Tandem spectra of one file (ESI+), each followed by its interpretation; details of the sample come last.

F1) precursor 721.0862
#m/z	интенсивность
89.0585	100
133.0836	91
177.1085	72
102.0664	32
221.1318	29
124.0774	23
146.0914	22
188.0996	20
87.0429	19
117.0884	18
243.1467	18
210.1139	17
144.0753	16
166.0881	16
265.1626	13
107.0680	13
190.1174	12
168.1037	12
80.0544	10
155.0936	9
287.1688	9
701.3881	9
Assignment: Low-mass fragments fit 146.0914 C5H12N3O2+, 89.0585 C4H9O2+, 87.0429 C4H7O2+. Commonly read as 89.0585 (polyethylene glycol unit), though other structures fit. It comes off at 4.4 min.

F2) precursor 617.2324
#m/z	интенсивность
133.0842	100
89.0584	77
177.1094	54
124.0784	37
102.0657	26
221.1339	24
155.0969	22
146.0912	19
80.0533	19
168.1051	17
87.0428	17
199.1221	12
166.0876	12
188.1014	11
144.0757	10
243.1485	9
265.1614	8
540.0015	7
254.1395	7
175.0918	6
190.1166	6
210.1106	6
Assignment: Low-mass fragments fit 166.0876 C9H12NO2+, 146.0912 C5H12N3O2+, 144.0757 C5H10N3O2+. It comes off at 4.4 min.

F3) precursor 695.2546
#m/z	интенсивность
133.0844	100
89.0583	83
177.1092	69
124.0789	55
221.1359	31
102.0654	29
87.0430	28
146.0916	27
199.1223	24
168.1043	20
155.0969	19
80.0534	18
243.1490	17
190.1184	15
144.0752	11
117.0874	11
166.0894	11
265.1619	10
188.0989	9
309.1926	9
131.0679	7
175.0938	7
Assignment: Low-mass fragments fit 146.0916 C5H12N3O2+, 102.0654 C3H8N3O+, 87.0430 C4H7O2+. It comes off at 4.4 min.

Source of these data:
Sample origin: Homo sapiens
Instrument: impact
Study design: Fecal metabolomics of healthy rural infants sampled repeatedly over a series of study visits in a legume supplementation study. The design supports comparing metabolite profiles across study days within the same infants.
Time: day 18
Method: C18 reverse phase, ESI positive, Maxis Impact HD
Clinical group: healthy
Extract: ethanol-water (9:1)
Material: feces
Project: Malawi Legume Study
